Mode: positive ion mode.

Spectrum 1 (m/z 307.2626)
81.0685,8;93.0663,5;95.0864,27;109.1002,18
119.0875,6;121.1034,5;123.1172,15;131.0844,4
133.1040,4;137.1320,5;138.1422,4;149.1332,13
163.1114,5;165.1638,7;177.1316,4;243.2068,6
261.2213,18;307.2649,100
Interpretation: Precursor loses C2H6O to 261.2213. Fragments with one fitting formula: 165.1638 C12H21+, 163.1114 C11H15O+, 137.1320 C10H17+, 123.1172 C9H15+. No confident formula. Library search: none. Eluted at 11.1 min.

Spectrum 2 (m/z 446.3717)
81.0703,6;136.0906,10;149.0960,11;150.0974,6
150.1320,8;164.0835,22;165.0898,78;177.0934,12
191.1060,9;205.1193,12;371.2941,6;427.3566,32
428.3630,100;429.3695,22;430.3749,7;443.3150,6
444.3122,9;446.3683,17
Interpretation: Best ion formula, uncertain: C29H49O3+. The selected precursor is its M+1 isotope peak. (p = 0.63). Eluted at 11.1 min.

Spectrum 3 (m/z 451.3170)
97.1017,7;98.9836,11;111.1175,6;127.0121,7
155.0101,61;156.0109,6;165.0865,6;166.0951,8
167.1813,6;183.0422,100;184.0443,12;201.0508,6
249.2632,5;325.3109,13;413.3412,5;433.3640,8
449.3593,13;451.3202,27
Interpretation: A weak lead: LPA O-20:1, C23H47O6P, [M+H]+. A better scan would help confirm this. (p = 0.65). Eluted at 11.3 min.
Annotated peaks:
451.3202 precursor
325.3109 C21H41O2+
183.0422 C5H12O5P+
155.0101 C3H8O5P+
111.1175 C8H15+
98.9836 H4O4P+
97.1017 C7H13+

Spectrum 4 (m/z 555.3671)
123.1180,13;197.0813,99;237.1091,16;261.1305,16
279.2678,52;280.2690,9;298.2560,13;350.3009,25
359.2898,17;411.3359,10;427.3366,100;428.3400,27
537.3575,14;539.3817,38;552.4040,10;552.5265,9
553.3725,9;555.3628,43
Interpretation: Best ion formula, uncertain: C34H51O6+. A better scan would help confirm this. (p = 0.80). Eluted at 11.0 min.
Annotated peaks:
555.3628 precursor
537.3575 C34H49O5+
427.3366 C32H43+
279.2678 C19H35O+
197.0813 C10H13O4+

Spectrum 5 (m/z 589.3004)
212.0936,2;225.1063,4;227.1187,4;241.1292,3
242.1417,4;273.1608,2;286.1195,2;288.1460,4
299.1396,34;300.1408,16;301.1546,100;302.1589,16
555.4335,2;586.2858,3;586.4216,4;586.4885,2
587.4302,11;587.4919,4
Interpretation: Likely formula C33H40N4O6 ([M+H]+, ion C33H41N4O6+). (p = 0.74). Eluted at 11.4 min.
Candidates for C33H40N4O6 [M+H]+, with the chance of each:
CCC1=C(C)C(=Cc2[nH]c(Cc3[nH]c(C=C4NC(=O)C(CC)=C4C)c(C)c3CCC(=O)O)c(CCC(=O)O)c2C)NC1=O (0.25)
CCC1=C(C)C(=Cc2[nH]c(Cc3[nH]c(C=C4NC(=O)C(C)=C4CC)c(C)c3CCC(=O)O)c(CCC(=O)O)c2C)NC1=O (0.20)
CCC1=C(C)C(=O)N=C1Cc1[nH]c(Cc2[nH]c(CC3=NC(=O)C(C)=C3CC)c(C)c2CCC(=O)O)c(CCC(=O)O)c1C (0.06)
CCC1=C(C)C(=O)NC1=Cc1[nH]c(Cc2[nH]c(CC3=NC(=O)C(C)=C3CC)c(CCC(=O)O)c2C)c(C)c1CCC(=O)O (0.04)
other (0.45)
Annotated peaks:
301.1546 C17H21N2O3+
299.1396 C17H19N2O3+

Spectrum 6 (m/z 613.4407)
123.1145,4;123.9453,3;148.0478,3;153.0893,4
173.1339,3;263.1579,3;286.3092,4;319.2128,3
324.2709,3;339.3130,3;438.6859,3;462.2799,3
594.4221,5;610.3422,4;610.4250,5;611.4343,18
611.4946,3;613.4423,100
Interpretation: No confident formula. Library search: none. Eluted at 10.9 min.

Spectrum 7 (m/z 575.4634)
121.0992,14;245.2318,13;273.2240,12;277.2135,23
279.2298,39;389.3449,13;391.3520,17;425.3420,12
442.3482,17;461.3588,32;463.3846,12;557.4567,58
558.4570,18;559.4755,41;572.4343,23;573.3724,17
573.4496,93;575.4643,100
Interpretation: No confident formula. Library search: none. Eluted at 11.2 min.

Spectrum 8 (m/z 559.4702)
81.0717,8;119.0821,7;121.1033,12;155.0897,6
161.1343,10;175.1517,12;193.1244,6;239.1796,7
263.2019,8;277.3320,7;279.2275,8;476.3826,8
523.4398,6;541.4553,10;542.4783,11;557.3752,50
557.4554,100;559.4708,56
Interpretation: The ion is C36H63O4+. A better scan would help confirm this. Eluted at 11.5 min.

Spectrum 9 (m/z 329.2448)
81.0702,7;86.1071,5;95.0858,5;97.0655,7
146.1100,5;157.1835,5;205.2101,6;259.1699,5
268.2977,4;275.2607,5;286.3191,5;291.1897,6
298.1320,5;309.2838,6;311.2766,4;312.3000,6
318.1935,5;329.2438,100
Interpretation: Best ion formula, uncertain: C20H34NaO2+. Eluted at 11.1 min.

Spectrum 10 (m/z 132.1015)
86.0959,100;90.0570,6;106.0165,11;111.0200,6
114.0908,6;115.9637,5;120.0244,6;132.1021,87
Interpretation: Tentatively Leucine, CC(C)CC(N)C(=O)O or a related isomer (C6H13NO2, [M+H]+). Class: Carboxylic acids and derivatives. (p = 0.62). Eluted at 10.9 min.
Candidates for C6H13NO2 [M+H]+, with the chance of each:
Leucine, CC(C)CC(N)C(=O)O (0.62)
Isoleucine, CCC(C)C(N)C(=O)O (0.06)
other (0.32)
Annotated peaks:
132.1021 precursor
114.0908 C6H12NO+
86.0959 C5H12N+

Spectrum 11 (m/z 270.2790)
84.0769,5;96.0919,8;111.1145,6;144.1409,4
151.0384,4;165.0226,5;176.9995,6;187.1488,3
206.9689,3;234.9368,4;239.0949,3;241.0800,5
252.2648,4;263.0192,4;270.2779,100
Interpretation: The ion is C17H36NO+. A better scan would help confirm this. Eluted at 11.2 min.

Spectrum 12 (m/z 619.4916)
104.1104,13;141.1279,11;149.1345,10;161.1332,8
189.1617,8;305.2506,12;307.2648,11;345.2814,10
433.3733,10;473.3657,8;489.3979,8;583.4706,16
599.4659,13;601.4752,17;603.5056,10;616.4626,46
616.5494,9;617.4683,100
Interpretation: The ion is C38H67O6+. Some main peaks are unassigned, so the spectrum may be mixed. Eluted at 11.3 min.

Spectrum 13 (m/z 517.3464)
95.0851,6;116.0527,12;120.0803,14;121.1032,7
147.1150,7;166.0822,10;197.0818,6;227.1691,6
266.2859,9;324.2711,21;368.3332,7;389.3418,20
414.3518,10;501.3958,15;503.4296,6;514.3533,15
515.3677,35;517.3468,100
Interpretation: Fragments with one fitting formula: 120.0803 C8H10N+, 95.0851 C7H11+. Possible markers: 120.0803 (phenylalanine immonium). No confident formula. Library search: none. Eluted at 11.3 min.

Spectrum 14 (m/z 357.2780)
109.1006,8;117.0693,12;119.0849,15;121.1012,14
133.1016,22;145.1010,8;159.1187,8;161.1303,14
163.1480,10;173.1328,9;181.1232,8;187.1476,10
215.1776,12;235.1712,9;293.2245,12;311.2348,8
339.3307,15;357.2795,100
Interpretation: The ion is C24H37O2+. Eluted at 11.3 min.

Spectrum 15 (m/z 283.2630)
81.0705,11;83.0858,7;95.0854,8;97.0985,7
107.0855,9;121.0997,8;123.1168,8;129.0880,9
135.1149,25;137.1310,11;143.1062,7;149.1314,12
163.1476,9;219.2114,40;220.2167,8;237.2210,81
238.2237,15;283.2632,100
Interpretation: Likely formula C18H34O2 ([M+H]+, ion C18H35O2+). (p = 0.85). Eluted at 11.5 min.
Annotated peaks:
283.2632 precursor
237.2210 C16H29O+
219.2114 C16H27+
149.1314 C11H17+
143.1062 C8H15O2+
123.1168 C9H15+
107.0855 C8H11+
95.0854 C7H11+
83.0858 C6H11+
81.0705 C6H9+

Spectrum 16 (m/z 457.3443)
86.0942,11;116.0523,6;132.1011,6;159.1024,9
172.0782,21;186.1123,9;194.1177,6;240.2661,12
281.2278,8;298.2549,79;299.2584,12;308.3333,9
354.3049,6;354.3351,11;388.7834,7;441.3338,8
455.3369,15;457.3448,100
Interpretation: Likely formula C25H48N2O3S ([M+H]+, ion C25H49N2O3S+). Class: Carboxylic acids and derivatives. A better scan would help confirm this. (p = 0.87). Eluted at 11.1 min.
Annotated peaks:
457.3448 precursor
354.3351 C22H44NO2+
298.2549 C18H36NS+
194.1177 C11H16NO2+
186.1123 C9H16NO3+
172.0782 C8H14NOS+
132.1011 C6H14NO2+
116.0523 C5H10NS+

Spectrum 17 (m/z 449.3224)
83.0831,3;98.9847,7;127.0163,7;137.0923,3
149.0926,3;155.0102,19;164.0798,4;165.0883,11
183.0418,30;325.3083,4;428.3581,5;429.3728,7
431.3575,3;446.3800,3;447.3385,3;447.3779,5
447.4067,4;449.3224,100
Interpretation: Best ion formula, uncertain: C25H46NaO5+. Eluted at 11.4 min.
Annotated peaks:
449.3224 precursor
165.0883 C8H14NaO2+
149.0926 C8H14NaO+

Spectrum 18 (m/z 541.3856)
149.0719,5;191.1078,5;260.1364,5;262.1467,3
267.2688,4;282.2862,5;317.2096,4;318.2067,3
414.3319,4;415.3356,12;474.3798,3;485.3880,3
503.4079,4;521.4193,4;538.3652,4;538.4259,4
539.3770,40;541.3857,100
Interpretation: No confident formula. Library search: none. Eluted at 10.9 min.

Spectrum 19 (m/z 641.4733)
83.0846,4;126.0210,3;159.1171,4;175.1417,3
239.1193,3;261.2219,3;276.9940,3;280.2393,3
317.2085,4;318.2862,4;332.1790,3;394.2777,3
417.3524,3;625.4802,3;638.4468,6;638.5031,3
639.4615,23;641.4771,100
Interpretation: Best ion formula, uncertain: C38H66NaO6+. This ion alone may not settle the call. Eluted at 11.1 min.

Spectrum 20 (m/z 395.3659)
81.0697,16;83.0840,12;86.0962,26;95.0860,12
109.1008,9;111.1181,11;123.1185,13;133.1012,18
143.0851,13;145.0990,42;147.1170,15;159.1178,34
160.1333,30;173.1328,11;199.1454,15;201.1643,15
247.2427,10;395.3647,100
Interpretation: Fragments with one fitting formula: 173.1328 C13H17+, 160.1333 C8H18NO2+, 147.1170 C11H15+, 143.0851 C11H11+, 133.1012 C10H13+, 109.1008 C8H13+, 95.0860 C7H11+, 86.0962 C5H12N+, 81.0697 C6H9+. Possible markers: 86.0962 (leucine or isoleucine immonium). No confident formula. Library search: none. Eluted at 11.5 min.

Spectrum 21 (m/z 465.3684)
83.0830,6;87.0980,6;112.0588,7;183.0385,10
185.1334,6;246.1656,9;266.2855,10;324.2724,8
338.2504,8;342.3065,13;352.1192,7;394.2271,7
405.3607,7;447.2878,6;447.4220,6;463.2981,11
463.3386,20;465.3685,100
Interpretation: Best ion formula, uncertain: C30H50NaO2+. This ion alone may not settle the call. Eluted at 11.0 min.

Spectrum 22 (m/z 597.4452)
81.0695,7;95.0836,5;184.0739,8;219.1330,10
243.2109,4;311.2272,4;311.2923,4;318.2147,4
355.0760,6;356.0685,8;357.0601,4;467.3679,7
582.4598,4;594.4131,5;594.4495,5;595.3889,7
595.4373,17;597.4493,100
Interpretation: Fragments with one fitting formula: 81.0695 C6H9+. No confident formula. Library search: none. Eluted at 11.3 min.

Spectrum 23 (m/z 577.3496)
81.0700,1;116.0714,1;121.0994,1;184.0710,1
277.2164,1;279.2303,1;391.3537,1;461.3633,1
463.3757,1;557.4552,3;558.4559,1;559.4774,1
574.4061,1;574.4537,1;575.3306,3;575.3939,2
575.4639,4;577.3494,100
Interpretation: Best ion formula, uncertain: C34H50NaO6+. This ion alone may not settle the call. Eluted at 10.9 min.

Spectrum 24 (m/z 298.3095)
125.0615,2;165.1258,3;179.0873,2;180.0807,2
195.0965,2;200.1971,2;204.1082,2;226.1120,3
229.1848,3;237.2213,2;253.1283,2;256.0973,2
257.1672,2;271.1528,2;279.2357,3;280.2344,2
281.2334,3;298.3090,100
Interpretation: Best ion formula, uncertain: C19H40NO+. A better scan would help confirm this. Eluted at 11.3 min.

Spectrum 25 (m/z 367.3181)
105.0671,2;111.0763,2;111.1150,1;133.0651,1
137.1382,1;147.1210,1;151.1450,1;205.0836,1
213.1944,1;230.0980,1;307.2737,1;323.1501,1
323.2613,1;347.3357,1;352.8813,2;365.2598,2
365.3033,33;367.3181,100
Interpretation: Best ion formula, uncertain: C21H44NaO3+. A better scan would help confirm this. Eluted at 11.3 min.

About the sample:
Source: Mus musculus
Mass spectrometer: maXis
Preparation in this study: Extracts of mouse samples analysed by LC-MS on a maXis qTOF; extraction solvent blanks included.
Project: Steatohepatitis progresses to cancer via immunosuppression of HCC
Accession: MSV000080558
